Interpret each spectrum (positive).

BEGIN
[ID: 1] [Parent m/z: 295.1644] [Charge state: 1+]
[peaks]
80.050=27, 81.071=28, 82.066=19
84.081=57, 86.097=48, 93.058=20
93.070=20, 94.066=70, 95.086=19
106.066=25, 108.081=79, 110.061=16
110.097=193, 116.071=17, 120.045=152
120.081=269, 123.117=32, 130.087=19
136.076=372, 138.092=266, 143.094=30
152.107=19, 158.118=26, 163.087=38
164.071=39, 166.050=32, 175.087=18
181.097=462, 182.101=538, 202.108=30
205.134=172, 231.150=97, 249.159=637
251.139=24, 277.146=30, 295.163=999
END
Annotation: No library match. Formula: undetermined. Mass differences fit CH2O2 to 249.159, CH2O2 + H2O to 231.150. Small ions: 123.117 C9H15+, 120.081 C8H10N+, 110.097 C7H12N+, 108.081 C7H10N+, 94.066 C6H8N+, 86.097 C5H12N+, 84.081 C5H10N+. RT 222 s.

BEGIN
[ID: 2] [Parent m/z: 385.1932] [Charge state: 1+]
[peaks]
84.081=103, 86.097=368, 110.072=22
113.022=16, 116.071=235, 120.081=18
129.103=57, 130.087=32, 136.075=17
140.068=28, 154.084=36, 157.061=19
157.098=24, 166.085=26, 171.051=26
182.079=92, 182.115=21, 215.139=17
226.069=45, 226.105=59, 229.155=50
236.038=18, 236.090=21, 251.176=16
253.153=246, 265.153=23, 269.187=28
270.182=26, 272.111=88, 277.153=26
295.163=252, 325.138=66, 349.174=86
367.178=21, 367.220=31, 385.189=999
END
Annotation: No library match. Formula: undetermined. Mass differences fit 2 H2O to 349.174, C5H8O4 to 253.153. Small ions: 157.098 C7H13N2O2+, 157.061 C6H9N2O3+, 130.087 C6H12NO2+, 129.103 C6H13N2O+, 116.071 C5H10NO2+, 86.097 C5H12N+, 84.081 C5H10N+. RT 222 s.

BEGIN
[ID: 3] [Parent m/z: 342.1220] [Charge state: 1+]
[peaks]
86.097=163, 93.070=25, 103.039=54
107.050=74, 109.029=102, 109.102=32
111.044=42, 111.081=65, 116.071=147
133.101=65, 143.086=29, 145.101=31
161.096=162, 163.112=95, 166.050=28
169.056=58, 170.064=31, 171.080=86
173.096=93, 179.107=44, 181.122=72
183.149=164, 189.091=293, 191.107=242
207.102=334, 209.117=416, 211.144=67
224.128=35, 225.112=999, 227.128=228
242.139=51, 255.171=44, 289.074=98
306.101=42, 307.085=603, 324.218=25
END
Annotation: Ion formula probably C12H24NO8S+. Some main peaks are unassigned, so the spectrum may be mixed. RT 225 s.

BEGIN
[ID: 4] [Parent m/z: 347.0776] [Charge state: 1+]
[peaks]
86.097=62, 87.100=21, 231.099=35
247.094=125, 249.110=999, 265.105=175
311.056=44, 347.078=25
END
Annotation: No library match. Formula: undetermined. Small ions: 86.097 C5H12N+. RT 226 s.

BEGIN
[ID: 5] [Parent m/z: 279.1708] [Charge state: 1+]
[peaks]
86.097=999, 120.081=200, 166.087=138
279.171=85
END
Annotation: Likely H-Leu-Phe-OH, CC(C)CC(N)C(=O)NC(Cc1ccccc1)C(=O)O or a close isomer (C15H22N2O3, [M+H]+). RT 226 s.
Ranked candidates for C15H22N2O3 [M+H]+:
  H-Leu-Phe-OH, CC(C)CC(N)C(=O)NC(Cc1ccccc1)C(=O)O (0.28)
  H-Ile-Phe, CCC(C)C(N)C(=O)NC(Cc1ccccc1)C(=O)O (0.06)
  something else (0.66)

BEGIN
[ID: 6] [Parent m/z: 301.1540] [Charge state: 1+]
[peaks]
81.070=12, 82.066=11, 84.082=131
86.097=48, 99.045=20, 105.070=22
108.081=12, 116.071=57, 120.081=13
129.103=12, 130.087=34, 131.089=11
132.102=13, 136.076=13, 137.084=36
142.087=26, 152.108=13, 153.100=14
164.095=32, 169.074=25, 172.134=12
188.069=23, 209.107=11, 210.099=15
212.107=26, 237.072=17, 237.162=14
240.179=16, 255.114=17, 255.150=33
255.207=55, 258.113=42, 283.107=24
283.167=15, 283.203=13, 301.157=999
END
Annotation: Ion C17H21N2O3+, likely [M+H]+ of C17H20N2O3; structure open. This scan alone may not settle the call. RT 226 s.

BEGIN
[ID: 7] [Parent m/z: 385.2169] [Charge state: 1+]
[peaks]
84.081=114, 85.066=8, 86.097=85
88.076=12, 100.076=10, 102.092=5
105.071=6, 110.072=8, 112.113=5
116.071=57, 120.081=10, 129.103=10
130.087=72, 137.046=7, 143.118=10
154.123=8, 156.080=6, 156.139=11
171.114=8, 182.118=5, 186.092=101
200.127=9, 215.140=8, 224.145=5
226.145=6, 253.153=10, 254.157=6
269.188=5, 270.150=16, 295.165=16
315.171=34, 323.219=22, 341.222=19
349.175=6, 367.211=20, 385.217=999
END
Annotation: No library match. Formula: undetermined. Small ions: 156.139 C9H18NO+, 129.103 C6H13N2O+, 120.081 C8H10N+, 116.071 C5H10NO2+, 100.076 C5H10NO+, 88.076 C4H10NO+, 86.097 C5H12N+, 84.081 C5H10N+. RT 228 s.

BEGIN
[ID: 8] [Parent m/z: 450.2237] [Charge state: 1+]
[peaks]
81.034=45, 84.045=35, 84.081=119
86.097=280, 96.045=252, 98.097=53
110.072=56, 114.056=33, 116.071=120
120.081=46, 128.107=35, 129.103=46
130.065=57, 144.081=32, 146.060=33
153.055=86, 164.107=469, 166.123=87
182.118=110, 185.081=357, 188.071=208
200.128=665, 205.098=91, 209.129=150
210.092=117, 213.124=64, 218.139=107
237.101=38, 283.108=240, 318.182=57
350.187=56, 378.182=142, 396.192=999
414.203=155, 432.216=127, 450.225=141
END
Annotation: Ion C22H32N3O7+, likely [M+H]+ of C22H31N3O7; structure open. RT 228 s.

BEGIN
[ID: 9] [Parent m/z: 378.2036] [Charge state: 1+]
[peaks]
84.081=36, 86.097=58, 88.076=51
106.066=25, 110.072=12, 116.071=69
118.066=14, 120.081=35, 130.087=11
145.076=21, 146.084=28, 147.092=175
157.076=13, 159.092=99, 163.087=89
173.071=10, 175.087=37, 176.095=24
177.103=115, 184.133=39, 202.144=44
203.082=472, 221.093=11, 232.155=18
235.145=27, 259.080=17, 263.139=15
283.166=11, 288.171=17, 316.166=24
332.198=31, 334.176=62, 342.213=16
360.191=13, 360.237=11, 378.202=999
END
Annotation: Ion formula probably C19H28N3O5+. This spectrum alone may not be enough to confirm it. RT 228 s.
Ranked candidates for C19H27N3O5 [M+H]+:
  Tyr-Pro-Val, CC(C)C(NC(=O)C1CCCN1C(=O)C(N)Cc1ccc(O)cc1)C(=O)O (0.33)
  something else (0.67)

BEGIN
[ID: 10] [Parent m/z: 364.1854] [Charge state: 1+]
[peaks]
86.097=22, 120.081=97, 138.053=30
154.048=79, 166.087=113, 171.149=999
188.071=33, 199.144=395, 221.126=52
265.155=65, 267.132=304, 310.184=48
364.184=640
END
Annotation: Ion C16H27N3NaO5+, likely [M+Na]+ of C16H27N3O5; structure open. Another ion of the same compound would help confirm this. RT 229 s.

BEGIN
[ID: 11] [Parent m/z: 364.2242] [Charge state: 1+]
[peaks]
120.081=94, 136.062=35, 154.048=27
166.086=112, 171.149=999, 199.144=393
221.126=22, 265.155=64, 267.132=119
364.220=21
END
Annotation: Likely Val-Val-Phe, CC(C)C(N)C(=O)NC(C(=O)NC(Cc1ccccc1)C(=O)O)C(C)C or a close isomer (C19H29N3O4, [M+H]+). Class: Polypeptides. RT 230 s.
Ranked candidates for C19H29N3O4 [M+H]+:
  Val-Val-Phe, CC(C)C(N)C(=O)NC(C(=O)NC(Cc1ccccc1)C(=O)O)C(C)C (0.74)
  something else (0.26)

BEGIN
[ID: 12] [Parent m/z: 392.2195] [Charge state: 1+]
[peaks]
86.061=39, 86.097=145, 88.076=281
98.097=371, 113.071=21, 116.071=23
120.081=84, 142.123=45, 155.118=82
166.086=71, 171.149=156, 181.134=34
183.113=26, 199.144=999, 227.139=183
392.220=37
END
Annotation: Ion formula probably C20H30N3O5+. RT 230 s.

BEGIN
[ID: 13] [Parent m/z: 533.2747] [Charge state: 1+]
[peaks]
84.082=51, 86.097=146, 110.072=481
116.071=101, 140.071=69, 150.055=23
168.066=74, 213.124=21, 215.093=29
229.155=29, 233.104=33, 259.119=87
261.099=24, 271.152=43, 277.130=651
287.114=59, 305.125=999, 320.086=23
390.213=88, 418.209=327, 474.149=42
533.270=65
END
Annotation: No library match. Formula: undetermined. Small ions: 116.071 C5H10NO2+, 86.097 C5H12N+, 84.082 C5H10N+. RT 230 s.

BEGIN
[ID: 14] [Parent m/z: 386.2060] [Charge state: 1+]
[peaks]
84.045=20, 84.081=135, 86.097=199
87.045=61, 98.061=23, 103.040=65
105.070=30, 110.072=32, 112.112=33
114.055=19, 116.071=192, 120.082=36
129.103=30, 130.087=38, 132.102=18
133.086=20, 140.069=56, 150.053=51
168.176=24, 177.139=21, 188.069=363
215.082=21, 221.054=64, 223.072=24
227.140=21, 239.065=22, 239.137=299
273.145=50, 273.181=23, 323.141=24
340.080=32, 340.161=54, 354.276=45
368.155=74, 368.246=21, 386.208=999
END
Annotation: Tentatively Val-Val-Phe, CC(C)C(N)C(=O)NC(C(=O)NC(Cc1ccccc1)C(=O)O)C(C)C or a related isomer (C19H29N3O4, [M+Na]+). RT 231 s.
Ranked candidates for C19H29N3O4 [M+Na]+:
  Val-Val-Phe, CC(C)C(N)C(=O)NC(C(=O)NC(Cc1ccccc1)C(=O)O)C(C)C (0.35)
  something else (0.65)

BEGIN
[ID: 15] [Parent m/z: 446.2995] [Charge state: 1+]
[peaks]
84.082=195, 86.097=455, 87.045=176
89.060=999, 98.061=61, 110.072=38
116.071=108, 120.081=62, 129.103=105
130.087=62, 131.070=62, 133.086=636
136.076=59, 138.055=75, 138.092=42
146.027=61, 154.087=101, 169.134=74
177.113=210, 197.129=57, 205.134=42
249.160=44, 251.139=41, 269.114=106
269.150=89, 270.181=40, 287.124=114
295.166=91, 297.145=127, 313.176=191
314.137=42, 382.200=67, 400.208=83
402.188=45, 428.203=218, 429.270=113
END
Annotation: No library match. Formula candidates: C20H40N5O6+ (79% of fragment height). Small ions: 133.086 C6H13O3+, 130.087 C6H12NO2+, 129.103 C6H13N2O+, 116.071 C5H10NO2+, 89.060 C4H9O2+, 87.045 C4H7O2+, 86.097 C5H12N+, 84.082 C5H10N+. RT 231 s.

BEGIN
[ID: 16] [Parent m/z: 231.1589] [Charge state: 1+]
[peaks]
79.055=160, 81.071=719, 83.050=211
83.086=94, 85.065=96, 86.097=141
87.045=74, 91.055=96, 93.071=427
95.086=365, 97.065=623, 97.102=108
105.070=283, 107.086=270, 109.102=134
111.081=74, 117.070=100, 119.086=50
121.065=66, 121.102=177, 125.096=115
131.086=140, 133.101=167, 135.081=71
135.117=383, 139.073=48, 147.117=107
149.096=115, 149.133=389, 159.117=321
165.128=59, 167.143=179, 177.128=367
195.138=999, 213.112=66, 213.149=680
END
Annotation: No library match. Formula: undetermined. Mass differences fit H2O to 213.149, 2 H2O to 195.138, 3 H2O to 177.128, CH2O2 + H2O to 167.143. Small ions: 125.096 C8H13O+, 109.102 C8H13+, 97.102 C7H13+, 97.065 C6H9O+, 95.086 C7H11+, 86.097 C5H12N+, 83.050 C5H7O+, 81.071 C6H9+. RT 232 s.

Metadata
Organism: Mus musculus
Acquired on: Q Exactive
Study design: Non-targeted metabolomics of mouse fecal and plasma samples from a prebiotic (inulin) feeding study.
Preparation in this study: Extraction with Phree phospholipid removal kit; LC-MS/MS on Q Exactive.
Material: feces
Extract: Phree phospholipid removal kit
Treatment: inulin prebiotic
Project: Plasma and Fecal Samples
Accession: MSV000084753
